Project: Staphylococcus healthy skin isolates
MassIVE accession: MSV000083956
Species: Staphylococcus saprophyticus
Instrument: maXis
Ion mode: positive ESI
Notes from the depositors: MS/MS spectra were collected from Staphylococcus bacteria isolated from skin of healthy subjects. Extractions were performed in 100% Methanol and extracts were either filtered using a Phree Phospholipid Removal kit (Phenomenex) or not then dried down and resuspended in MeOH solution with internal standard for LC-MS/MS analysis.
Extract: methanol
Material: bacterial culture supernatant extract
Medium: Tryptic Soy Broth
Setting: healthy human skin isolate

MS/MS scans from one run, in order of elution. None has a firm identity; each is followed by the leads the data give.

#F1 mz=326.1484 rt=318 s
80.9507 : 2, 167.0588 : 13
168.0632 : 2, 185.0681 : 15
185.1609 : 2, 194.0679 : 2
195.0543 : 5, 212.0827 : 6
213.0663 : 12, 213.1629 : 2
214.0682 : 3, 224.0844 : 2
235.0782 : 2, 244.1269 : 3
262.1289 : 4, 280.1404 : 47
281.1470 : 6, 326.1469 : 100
Tentative composition C18H20N3O3+. This scan alone may not settle the call.

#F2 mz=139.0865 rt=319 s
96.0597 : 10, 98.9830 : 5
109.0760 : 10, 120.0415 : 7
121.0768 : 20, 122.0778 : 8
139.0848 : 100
Composition C7H11N2O+; not identified further. This scan alone may not settle the call.

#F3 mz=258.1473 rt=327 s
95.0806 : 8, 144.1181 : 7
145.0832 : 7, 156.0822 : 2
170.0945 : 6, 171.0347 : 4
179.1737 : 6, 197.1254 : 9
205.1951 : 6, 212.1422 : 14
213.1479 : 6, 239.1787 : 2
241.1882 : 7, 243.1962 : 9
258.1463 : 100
Tentative composition C16H20NO2+. This scan alone may not settle the call.

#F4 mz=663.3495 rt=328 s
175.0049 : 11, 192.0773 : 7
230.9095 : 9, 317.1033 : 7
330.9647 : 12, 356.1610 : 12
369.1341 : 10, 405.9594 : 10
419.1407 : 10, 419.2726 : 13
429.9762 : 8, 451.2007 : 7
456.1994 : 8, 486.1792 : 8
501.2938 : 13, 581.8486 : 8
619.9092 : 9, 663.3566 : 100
Tentative composition C30H56NaO14+. Another ion of the same compound would help confirm this.

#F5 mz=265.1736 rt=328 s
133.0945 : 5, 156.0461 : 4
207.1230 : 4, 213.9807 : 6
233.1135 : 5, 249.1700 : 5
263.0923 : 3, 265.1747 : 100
Tentative composition C14H26NaO3+. Another ion of the same compound would help confirm this.

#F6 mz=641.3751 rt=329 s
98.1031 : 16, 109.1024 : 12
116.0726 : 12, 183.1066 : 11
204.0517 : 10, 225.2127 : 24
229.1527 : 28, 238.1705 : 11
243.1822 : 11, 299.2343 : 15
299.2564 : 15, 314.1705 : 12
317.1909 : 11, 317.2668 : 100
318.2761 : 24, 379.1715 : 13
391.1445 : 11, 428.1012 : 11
Ion C30H57O14+, likely [M+H]+ of C30H56O14; structure open. This scan alone may not settle the call.
Peak formulas, by exact mass: 109.1024 C8H13+ | 299.2343 C21H31O+ | 299.2564 C18H35O3+ | 317.1909 C23H25O+ | 317.2668 C18H37O4+ | 391.1445 C13H27O13+

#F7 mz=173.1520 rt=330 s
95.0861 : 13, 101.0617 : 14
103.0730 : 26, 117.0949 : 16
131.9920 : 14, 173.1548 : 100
Ion C10H21O2+, likely [M+H]+ of C10H20O2; structure open.

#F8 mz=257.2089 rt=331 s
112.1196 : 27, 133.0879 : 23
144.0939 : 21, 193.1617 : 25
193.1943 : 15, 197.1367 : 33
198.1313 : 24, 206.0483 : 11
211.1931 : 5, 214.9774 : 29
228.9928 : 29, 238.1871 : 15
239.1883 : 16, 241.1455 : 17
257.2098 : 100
Tentative composition C15H29O3+. This scan alone may not settle the call. Much of the strong signal is not assigned to this ion.

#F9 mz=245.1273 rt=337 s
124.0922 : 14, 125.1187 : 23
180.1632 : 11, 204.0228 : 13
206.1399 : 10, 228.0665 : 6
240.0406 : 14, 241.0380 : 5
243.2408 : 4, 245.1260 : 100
Tentative composition C14H17N2O2+. This scan alone may not settle the call.

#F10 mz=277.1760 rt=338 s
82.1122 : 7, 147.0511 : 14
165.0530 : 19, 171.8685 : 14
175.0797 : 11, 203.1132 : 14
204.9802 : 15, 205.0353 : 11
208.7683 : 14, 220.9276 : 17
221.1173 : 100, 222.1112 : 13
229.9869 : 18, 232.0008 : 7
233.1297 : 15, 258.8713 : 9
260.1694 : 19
Tentative composition C17H25O3+. This scan alone may not settle the call. Much of the strong signal is not assigned to this ion.

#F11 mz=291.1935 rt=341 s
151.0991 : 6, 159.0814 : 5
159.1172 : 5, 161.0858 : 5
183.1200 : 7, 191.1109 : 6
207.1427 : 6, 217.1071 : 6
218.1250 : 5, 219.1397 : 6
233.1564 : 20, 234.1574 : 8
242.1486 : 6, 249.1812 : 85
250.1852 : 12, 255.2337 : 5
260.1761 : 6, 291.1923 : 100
Tentative composition C18H27O3+. This scan alone may not settle the call. Much of the strong signal is not assigned to this ion.

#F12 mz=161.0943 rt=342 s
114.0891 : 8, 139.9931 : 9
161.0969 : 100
Tentative composition C11H13O+. May be an in-source fragment.

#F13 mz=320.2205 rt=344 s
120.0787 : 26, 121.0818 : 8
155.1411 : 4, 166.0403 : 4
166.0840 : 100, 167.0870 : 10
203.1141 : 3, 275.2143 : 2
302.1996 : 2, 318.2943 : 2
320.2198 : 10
Tentative composition C19H30NO3+. This scan alone may not settle the call. Much of the strong signal is not assigned to this ion.

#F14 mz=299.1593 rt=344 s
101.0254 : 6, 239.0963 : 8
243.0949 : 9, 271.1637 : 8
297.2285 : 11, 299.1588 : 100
Composition C17H24NaO3+; not identified further. Another ion of the same compound would help confirm this.

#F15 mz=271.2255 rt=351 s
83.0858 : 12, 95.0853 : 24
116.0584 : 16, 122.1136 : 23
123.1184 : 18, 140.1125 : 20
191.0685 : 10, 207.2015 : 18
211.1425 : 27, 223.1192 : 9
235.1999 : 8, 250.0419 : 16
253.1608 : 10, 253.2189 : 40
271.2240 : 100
Tentative composition C16H31O3+. This scan alone may not settle the call.

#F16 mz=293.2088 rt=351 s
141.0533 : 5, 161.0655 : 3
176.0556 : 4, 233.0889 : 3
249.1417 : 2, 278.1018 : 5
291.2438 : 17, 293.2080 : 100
Tentative composition C18H29O3+. This scan alone may not settle the call.

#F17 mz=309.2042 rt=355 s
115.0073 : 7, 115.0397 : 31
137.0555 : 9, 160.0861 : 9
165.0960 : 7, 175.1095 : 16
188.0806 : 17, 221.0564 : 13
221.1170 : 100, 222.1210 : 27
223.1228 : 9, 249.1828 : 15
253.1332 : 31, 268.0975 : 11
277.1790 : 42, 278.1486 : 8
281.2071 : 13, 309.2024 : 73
Tentative composition C18H29O4+. This scan alone may not settle the call.
Peak formulas, by exact mass: 115.0397 C5H7O3+ | 175.1095 C12H15O+ | 221.1170 C13H17O3+ (C5H12O lost) | 249.1828 C16H25O2+ (C2H4O2 lost) | 277.1790 C17H25O3+ (CH4O lost) | 309.2024 precursor

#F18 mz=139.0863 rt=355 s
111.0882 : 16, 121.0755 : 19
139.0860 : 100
Ion C7H11N2O+, likely [M+H]+ of C7H10N2O; structure open. This scan alone may not settle the call.
Candidates for C7H10N2O [M+H]+, with the chance of each: 2-(4,5-dihydroimidazol-1-yl)but-3-enal, C=CC(C=O)N1C=NCC1 (12%) | 3,4,5,6-tetrahydro-2H-cyclopenta[c]pyrazole-3a-carbaldehyde, O=CC12CCCC1=NNC2 (3%) | other (85%)
Peak formulas, by exact mass: 121.0755 C7H9N2+ (H2O lost) | 139.0860 precursor

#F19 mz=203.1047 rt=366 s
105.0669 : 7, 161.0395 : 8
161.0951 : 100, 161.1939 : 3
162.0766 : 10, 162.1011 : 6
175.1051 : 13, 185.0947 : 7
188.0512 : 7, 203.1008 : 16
Tentative composition C13H15O2+.
Candidates for C13H14O2 [M+H]+, with the chance of each: CC(=O)c1ccc2c(c1)C=CC(C)(C)O2 (17%) | octadecanoyl-[ACP], C=C(C)C1Cc2cc(C(C)=O)ccc2O1 (5%) | other (78%)
Peak formulas, by exact mass: 161.0951 C11H13O+ (C2H2O lost) | 185.0947 C13H13O+ (H2O lost)

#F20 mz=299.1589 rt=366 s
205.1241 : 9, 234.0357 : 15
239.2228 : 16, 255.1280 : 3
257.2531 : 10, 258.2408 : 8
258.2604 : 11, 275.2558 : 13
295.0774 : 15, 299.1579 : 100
Tentative composition C17H24NaO3+. Another ion of the same compound would help confirm this.

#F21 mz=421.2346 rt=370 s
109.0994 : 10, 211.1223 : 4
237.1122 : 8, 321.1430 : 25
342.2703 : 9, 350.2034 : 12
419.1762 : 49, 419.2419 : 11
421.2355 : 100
Composition C18H39NaO7P+; not identified further. This scan alone may not settle the call.

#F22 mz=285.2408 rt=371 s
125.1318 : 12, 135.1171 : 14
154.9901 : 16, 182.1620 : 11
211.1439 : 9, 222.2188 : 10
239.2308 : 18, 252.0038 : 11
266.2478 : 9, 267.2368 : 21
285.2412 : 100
Tentative composition C17H33O3+. This scan alone may not settle the call.

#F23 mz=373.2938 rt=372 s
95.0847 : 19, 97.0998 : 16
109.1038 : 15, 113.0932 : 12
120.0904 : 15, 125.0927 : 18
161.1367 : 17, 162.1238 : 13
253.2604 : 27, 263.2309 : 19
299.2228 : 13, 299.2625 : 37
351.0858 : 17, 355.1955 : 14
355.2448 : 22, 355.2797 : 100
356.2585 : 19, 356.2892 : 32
Tentative composition C21H41O5+. This scan alone may not settle the call. Much of the strong signal is not assigned to this ion.

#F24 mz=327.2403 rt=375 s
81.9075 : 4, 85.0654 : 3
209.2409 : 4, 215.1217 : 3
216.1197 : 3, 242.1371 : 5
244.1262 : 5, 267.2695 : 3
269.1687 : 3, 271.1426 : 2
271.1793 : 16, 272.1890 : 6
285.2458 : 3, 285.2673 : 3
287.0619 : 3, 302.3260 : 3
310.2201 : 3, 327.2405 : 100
Tentative composition C21H31N2O+. This scan alone may not settle the call.

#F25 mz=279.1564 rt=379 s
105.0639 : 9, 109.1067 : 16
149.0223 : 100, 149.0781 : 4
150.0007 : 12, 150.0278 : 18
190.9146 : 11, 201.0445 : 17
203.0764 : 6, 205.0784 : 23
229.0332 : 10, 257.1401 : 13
Composition C16H23O4+; not identified further. This scan alone may not settle the call.
